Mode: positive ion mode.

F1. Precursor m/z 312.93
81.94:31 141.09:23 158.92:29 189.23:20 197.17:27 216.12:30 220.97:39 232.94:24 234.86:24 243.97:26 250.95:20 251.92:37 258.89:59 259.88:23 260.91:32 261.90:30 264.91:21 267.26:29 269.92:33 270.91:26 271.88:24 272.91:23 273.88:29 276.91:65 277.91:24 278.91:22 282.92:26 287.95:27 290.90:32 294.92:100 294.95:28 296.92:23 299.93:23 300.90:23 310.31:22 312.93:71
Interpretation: Reads as inorganic or metal-containing ion. tR 12.3 min.

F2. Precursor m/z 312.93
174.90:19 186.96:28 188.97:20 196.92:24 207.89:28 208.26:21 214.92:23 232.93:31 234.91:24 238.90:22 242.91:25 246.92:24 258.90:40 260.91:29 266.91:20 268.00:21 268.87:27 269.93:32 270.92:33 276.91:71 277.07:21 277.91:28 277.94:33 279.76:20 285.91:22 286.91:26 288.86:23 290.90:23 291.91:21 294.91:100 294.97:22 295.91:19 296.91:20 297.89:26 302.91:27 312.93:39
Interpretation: Reads as inorganic or metal-containing ion. tR 12.4 min.

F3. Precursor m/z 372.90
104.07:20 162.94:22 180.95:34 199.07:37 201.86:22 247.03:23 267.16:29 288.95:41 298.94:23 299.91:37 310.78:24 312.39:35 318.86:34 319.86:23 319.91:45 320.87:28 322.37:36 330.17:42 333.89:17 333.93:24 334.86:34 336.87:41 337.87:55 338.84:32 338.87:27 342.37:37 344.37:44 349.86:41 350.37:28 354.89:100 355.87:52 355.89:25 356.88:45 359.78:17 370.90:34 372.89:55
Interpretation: Reads as inorganic or metal-containing ion. tR 12.5 min.

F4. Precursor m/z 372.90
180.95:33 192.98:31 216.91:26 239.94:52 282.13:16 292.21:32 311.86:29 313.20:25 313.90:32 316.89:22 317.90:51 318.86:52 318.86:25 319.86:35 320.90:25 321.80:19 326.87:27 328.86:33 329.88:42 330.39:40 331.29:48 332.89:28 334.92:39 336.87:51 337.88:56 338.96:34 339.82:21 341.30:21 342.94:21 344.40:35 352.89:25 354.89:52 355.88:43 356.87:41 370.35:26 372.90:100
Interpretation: Reads as inorganic or metal-containing ion. tR 12.6 min.

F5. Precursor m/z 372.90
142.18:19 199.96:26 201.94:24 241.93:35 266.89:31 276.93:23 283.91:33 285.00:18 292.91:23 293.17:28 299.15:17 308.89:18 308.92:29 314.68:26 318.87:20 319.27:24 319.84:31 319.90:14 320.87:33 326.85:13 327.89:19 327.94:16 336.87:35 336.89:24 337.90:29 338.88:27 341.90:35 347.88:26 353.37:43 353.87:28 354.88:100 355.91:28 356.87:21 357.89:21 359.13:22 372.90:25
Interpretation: Reads as inorganic or metal-containing ion. tR 12.6 min.

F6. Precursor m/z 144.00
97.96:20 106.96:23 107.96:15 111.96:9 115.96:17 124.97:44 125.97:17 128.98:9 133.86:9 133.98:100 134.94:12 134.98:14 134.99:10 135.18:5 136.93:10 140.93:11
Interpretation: Reads as inorganic or metal-containing ion. tR 12.7 min.

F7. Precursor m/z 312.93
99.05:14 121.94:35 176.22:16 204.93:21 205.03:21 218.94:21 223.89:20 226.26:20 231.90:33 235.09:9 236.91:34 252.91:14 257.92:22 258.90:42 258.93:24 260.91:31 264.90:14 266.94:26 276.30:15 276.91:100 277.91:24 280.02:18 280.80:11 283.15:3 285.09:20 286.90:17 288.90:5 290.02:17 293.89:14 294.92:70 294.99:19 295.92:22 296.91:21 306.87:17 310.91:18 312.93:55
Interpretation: Reads as inorganic or metal-containing ion. tR 12.9 min.

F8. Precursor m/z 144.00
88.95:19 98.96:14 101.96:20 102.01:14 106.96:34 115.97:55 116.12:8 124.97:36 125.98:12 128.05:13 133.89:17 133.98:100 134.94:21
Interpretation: Reads as inorganic or metal-containing ion. tR 13.0 min.

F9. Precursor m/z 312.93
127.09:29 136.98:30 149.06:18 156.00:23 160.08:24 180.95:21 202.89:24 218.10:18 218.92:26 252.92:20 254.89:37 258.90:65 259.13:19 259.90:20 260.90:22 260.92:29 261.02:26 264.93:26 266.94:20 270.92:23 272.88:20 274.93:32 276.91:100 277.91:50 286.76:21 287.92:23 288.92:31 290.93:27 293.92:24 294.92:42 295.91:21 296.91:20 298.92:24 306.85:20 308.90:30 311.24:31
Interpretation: Reads as inorganic or metal-containing ion. tR 13.2 min.

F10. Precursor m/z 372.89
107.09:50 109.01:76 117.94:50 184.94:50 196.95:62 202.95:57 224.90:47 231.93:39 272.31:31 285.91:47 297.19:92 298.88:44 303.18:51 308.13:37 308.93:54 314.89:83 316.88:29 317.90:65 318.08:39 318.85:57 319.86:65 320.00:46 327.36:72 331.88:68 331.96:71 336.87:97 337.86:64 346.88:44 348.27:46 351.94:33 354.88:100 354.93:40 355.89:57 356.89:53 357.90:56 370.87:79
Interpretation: Reads as inorganic or metal-containing ion. tR 13.2 min.

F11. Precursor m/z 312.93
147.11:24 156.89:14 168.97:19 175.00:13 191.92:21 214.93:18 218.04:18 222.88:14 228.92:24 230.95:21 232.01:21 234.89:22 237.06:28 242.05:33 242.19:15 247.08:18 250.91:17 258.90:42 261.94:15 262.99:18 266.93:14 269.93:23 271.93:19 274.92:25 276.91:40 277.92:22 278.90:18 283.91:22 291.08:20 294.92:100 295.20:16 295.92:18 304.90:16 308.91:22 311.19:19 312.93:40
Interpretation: Reads as inorganic or metal-containing ion. tR 13.8 min.

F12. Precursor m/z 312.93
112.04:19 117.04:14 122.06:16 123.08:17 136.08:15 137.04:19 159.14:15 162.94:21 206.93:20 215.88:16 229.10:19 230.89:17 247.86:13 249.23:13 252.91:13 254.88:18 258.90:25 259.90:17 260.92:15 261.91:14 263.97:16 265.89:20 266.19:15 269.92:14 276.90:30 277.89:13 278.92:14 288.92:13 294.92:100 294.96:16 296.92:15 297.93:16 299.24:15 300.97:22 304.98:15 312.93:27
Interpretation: Reads as inorganic or metal-containing ion. tR 14.6 min.

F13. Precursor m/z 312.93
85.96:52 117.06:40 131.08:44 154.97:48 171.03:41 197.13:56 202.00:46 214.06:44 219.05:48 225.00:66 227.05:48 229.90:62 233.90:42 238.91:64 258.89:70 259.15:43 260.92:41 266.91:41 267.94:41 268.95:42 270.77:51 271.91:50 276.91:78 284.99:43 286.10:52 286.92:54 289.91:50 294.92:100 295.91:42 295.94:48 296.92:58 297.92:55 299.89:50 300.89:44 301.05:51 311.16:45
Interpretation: Reads as inorganic or metal-containing ion. tR 14.7 min.

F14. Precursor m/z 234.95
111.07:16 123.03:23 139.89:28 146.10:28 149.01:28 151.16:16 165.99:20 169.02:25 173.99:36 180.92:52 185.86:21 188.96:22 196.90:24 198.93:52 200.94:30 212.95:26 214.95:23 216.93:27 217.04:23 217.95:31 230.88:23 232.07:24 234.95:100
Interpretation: Reads as inorganic or metal-containing ion. tR 16.9 min.

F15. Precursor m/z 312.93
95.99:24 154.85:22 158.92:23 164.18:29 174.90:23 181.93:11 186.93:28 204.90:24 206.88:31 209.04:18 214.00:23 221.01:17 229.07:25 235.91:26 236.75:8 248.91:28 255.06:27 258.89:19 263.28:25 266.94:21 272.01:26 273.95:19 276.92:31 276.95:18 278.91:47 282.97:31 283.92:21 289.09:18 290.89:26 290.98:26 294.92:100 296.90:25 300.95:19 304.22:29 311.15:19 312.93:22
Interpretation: Reads as inorganic or metal-containing ion. tR 19.8 min.

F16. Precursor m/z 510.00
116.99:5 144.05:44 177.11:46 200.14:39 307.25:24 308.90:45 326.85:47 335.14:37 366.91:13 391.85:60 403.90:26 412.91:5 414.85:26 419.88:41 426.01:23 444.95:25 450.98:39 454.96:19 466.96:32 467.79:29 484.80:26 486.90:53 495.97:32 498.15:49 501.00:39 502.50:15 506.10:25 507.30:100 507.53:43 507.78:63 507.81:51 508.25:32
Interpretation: Reads as inorganic or metal-containing ion. tR 20.9 min.

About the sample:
Organism or sample type: Mus musculus
MS platform: maXis
Material: serum
Data set: Autism MIA mouse model 20140808
